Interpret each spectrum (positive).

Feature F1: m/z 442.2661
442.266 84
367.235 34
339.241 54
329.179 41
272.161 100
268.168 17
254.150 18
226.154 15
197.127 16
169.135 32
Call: [M+H]+ of C20H35N5O6; a weak lead is CCC(C)C(N)C(=O)N1CCCC1C(=O)NCC(=O)NC(C(=O)NCC(=O)O)C(C)C or something close to it. It comes off at 671 s.
Peak formulas, by exact mass: 169.135 C9H17N2O+; 254.150 C12H20N3O3+; 272.161 C12H22N3O4+; 339.241 C17H31N4O3+; 367.235 C18H31N4O4+; 442.266 precursor

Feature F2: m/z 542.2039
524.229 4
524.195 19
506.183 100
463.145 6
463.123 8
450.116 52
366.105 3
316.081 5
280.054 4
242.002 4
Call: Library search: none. No formula scored well. Mass differences fit H2O to 524.195, 2 H2O to 506.183. It comes off at 673 s.

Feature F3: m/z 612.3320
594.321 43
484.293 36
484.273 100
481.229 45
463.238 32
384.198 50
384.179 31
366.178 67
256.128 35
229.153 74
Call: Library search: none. No formula scored well. Mass differences fit H2O to 594.321. It comes off at 698 s.

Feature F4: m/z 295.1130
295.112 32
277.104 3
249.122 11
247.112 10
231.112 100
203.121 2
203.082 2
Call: Ion formula probably C14H19N2O3S+. It comes off at 672 s.
Peak formulas, by exact mass: 231.112 C13H15N2O2+; 249.122 C13H17N2O3+; 295.112 precursor

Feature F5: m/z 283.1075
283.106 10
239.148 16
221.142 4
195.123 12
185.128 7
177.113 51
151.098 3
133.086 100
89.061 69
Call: C14H16N2NaO3+; most likely C14H16N2O3 as [M+Na]+. No structure assigned. It comes off at 653 s.

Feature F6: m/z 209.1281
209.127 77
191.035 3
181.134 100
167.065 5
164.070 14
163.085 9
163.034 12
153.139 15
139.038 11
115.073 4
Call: Ion formula probably C11H17N2O2+. It comes off at 700 s.
Peak formulas, by exact mass: 153.139 C9H17N2+; 164.070 C9H10NO2+; 181.134 C10H17N2O+; 209.127 precursor

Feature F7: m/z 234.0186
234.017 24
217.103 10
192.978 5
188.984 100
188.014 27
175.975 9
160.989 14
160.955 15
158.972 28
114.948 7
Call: Likely inorganic or metal-containing ion. It comes off at 702 s.

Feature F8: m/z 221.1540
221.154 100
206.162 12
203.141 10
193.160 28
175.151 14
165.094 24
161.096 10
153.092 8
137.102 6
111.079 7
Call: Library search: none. No formula scored well. Mass differences fit CO to 193.160, C5H8 to 153.092. It comes off at 699 s.

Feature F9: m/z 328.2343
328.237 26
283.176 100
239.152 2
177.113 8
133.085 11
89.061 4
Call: Tentatively CCOCCOCCOCCOCCOCCOCCO (C14H30O7, [M+NH4]+). It comes off at 655 s.
Candidates for C14H30O7 [M+NH4]+, with the chance of each: CCOCCOCCOCCOCCOCCOCCO 0.60; something else 0.40
Peak formulas, by exact mass: 89.061 C4H9O2+; 133.085 C6H13O3+; 177.113 C8H17O4+; 283.176 C12H27O7+; 328.237 precursor

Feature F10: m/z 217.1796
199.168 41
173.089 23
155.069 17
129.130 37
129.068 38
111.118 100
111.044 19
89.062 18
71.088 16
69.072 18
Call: The ion is C12H25O3+. Another ion of the same compound would help confirm this. It comes off at 696 s.

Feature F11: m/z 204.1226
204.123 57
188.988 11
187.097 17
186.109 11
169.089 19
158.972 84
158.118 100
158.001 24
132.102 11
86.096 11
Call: Ion formula probably C9H18NO4+. It comes off at 703 s.

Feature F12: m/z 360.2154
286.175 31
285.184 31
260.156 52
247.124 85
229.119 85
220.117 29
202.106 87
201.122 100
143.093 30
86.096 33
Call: Ion formula probably C16H30N3O6+. This scan alone may not settle the call. It comes off at 715 s.
Peak formulas, by exact mass: 86.096 C5H12N+; 201.122 C9H17N2O3+; 202.106 C9H16NO4+; 220.117 C9H18NO5+; 229.119 C10H17N2O4+; 285.184 C14H25N2O4+; 286.175 C13H24N3O4+

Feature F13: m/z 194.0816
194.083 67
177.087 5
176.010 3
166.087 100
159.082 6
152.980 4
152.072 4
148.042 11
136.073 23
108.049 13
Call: Ion formula probably C10H12NO3+. Another ion of the same compound would help confirm this. It comes off at 697 s.
Peak formulas, by exact mass: 152.072 C8H10NO2+; 166.087 C9H12NO2+; 194.083 precursor

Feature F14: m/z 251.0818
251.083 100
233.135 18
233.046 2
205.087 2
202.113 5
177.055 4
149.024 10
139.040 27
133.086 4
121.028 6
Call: C10H16N2NaO2S+; most likely C10H16N2O2S as [M+Na]+. No structure assigned. Another ion of the same compound would help confirm this. It comes off at 714 s.
Peak formulas, by exact mass: 121.028 C7H5O2+; 251.083 precursor

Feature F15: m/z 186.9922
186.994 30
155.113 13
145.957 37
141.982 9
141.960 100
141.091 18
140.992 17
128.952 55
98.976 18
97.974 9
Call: Likely inorganic or metal-containing ion. It comes off at 699 s.

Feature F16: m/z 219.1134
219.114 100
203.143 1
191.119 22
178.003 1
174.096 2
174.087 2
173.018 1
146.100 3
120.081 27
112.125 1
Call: C12H15N2O2+; most likely C12H14N2O2 as [M+H]+. No structure assigned. It comes off at 715 s.
Candidates for C12H14N2O2 [M+H]+, with the chance of each: Cyclo(L-Phe-Ala), CC1NC(=O)C(Cc2ccccc2)NC1=O 0.48; something else 0.52
Peak formulas, by exact mass: 120.081 C8H10N+; 191.119 C11H15N2O+; 219.114 precursor

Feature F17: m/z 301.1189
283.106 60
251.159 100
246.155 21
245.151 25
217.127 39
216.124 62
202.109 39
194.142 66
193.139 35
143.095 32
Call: The ion is C16H17N2O4+. This scan alone may not settle the call. It comes off at 707 s.

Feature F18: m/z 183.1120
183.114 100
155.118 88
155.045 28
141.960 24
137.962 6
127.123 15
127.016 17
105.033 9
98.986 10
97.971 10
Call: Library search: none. No formula scored well. Mass differences fit CO to 155.118. By mass alone: 127.123 C7H15N2+. It comes off at 706 s.

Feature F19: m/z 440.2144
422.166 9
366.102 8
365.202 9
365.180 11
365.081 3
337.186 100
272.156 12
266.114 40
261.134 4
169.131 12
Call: C19H30N5O7+; most likely C19H29N5O7 as [M+H]+. No structure assigned. Class: Polypeptides. This scan alone may not settle the call. It comes off at 654 s.
Candidates for C19H29N5O7 [M+H]+, with the chance of each: CC(C)C(NC(=O)C1CCCN1C(=O)CNC(=O)C1CCC(=O)N1)C(=O)NCC(=O)O (in silico) 0.18; something else 0.82
Peak formulas, by exact mass: 266.114 C12H16N3O4+; 272.156 C7H22N5O6+; 365.180 C17H25N4O5+

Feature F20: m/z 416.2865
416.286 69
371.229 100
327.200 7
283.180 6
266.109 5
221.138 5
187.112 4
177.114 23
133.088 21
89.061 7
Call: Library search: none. No formula scored well. Mass differences fit C2H7N to 371.229. By mass alone: 89.061 C4H9O2+. It comes off at 712 s.

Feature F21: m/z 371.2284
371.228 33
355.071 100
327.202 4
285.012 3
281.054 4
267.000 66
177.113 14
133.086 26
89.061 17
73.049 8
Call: Likely siloxane background ion. It comes off at 712 s.

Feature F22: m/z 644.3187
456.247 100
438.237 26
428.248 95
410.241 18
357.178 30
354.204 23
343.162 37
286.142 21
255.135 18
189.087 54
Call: Ion formula probably C27H46N7O11+. This scan alone may not settle the call. It comes off at 664 s.

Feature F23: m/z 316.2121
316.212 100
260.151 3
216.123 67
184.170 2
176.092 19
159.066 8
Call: Tentatively COC(=O)CCC(=O)OCCN1C(C)(C)CC(O)CC1(C)C (C16H29NO5, [M+H]+). It comes off at 660 s.
Candidates for C16H29NO5 [M+H]+, with the chance of each: COC(=O)CCC(=O)OCCN1C(C)(C)CC(O)CC1(C)C 0.64; C=C(CC(=O)OC)OOCCN1C(C)(C)CC(O)CC1(C)C 0.06; COC(=O)CCC(=O)OCCN1C(C)(C)CCC(O)C1(C)C 0.03; something else 0.27
Peak formulas, by exact mass: 159.066 C7H11O4+; 176.092 C7H14NO4+; 216.123 C10H18NO4+; 260.151 C12H22NO5+; 316.212 precursor

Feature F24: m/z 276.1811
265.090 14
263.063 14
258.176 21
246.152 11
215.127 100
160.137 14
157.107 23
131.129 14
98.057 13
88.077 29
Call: C13H26NO5+; most likely C13H25NO5 as [M+H]+. No structure assigned. It comes off at 705 s.
Candidates for C13H25NO5 [M+H]+, with the chance of each: O=C(O)CCCCCCCC(=O)N(CCO)CCO (in silico) 0.19; something else 0.81
Peak formulas, by exact mass: 88.077 C4H10NO+; 215.127 C11H19O4+

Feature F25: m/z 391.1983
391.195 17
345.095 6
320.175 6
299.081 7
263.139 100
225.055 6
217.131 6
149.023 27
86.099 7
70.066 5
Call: C19H27N4O5+; most likely C19H26N4O5 as [M+H]+. No structure assigned. This scan alone may not settle the call. It comes off at 705 s.
Candidates for C19H26N4O5 [M+H]+, with the chance of each: CC(N)C(=O)NCC(=O)N1CCCC1C(=O)NC(Cc1ccccc1)C(=O)O (in silico) 0.20; something else 0.80
Peak formulas, by exact mass: 70.066 C4H8N+; 217.131 C8H17N4O3+; 263.139 C14H19N2O3+; 391.195 precursor

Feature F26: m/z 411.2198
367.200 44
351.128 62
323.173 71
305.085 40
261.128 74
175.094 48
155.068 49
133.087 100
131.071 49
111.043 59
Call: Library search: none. No formula scored well. It comes off at 708 s.

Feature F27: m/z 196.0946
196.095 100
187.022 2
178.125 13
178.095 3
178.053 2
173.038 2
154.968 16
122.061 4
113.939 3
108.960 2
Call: The ion is C8H15NNaO3+. Another ion of the same compound would help confirm this. It comes off at 705 s.

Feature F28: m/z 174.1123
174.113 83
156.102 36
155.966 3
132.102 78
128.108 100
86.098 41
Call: [M+H]+ of C8H15NO3; a weak lead is N-acetyl-l-leucine, CC(=O)NC(CC(C)C)C(=O)O or something close to it. It comes off at 706 s.
Candidates for C8H15NO3 [M+H]+, with the chance of each: N-acetyl-l-leucine, CC(=O)NC(CC(C)C)C(=O)O 0.52; N-Acetyl-allo-isoleucine, CCC(C)C(NC(C)=O)C(=O)O 0.09; N-acetyl-d-norleucine, CCCCC(NC(C)=O)C(=O)O 0.04; something else 0.35
Peak formulas, by exact mass: 86.098 C5H12N+; 128.108 C7H14NO+; 132.102 C6H14NO2+; 156.102 C8H14NO2+; 174.113 precursor

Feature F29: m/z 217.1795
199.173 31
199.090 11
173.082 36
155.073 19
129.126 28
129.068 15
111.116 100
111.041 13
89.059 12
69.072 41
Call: C12H25O3+; most likely C12H24O3 as [M+H]+. No structure assigned. It comes off at 671 s.

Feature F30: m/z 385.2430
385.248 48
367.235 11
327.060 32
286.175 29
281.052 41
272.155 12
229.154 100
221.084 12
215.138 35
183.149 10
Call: C18H33N4O5+; most likely C18H32N4O5 as [M+H]+. No structure assigned. This scan alone may not settle the call. It comes off at 689 s.
Candidates for C18H32N4O5 [M+H]+, with the chance of each: CCC(C)C(NC(=O)C1CCCN1C(=O)CNC(=O)C(N)C(C)C)C(=O)O (in silico) 0.10; CC(C)CC(NC(=O)C1CCCN1C(=O)CNC(=O)C(N)C(C)C)C(=O)O (in silico) 0.05; something else 0.85
Peak formulas, by exact mass: 183.149 C10H19N2O+; 215.138 C10H19N2O3+; 229.154 C11H21N2O3+; 286.175 C13H24N3O4+; 367.235 C18H31N4O4+; 385.248 precursor

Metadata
Mass spectrometer: TripleTOF 5600
This injection: method: TripleTOF 5600+ positive, Phenyl-Hexyl nanoLC; run type: pooled QC
Project: Untargeted Metabolomics of cell-free extracts from Aspergillus sydowii grown under low- and high-salt conditions
Tags: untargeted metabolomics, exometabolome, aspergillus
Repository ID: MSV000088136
